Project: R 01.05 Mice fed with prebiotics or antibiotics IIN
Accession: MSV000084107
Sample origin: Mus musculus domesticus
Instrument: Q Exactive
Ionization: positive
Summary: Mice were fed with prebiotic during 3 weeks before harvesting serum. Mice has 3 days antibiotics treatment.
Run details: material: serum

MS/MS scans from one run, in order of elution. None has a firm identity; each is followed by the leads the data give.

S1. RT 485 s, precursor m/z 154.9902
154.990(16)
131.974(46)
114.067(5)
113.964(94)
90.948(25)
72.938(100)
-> Reads as inorganic or metal-containing ion. (p = 0.80)

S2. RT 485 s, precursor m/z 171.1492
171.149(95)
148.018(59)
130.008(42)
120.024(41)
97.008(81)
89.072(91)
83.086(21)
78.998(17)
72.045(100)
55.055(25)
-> Ion C9H19N2O+, likely [M+H]+ of C9H18N2O; structure open.

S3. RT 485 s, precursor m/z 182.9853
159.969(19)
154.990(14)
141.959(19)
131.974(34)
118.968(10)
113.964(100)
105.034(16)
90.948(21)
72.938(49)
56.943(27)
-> Reads as inorganic or metal-containing ion. (p = 0.80)

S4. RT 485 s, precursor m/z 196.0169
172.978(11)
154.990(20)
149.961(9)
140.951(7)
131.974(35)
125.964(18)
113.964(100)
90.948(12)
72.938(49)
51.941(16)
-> Reads as inorganic or metal-containing ion. (p = 0.80)

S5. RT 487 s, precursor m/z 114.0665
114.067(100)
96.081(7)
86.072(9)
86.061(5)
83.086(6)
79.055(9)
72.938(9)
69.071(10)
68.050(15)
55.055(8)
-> Composition C4H8N3O+; not identified further.

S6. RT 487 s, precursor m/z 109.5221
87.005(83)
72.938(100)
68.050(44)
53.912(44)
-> Reads as inorganic or metal-containing ion. This scan alone may not settle the call. (p = 0.78)

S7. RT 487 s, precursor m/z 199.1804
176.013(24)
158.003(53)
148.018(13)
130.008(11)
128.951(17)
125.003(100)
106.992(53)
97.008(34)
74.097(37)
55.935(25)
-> Tentative composition C11H23N2O+. This scan alone may not settle the call. Some main peaks are unassigned, so the spectrum may be mixed.

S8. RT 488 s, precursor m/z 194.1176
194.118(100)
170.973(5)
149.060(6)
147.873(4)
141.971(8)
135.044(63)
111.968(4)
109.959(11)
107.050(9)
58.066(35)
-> [M]+ of C11H16NO2; best candidate, uncertain: (4-carboxyphenyl)methyl-trimethylazanium, C[N+](C)(C)Cc1ccc(C(=O)O)cc1. (p = 0.55).
Peaks: 58.066: C3H8N+; 107.050: C7H7O+; 135.044: C8H7O2+; 149.060: C9H9O2+; 194.118: precursor
Ranked candidates for C11H16NO2 [M]+: (4-carboxyphenyl)methyl-trimethylazanium, C[N+](C)(C)Cc1ccc(C(=O)O)cc1 0.55; (3-carboxyphenyl)methyl-trimethylazanium, C[N+](C)(C)Cc1cccc(C(=O)O)c1 0.06; other 0.39
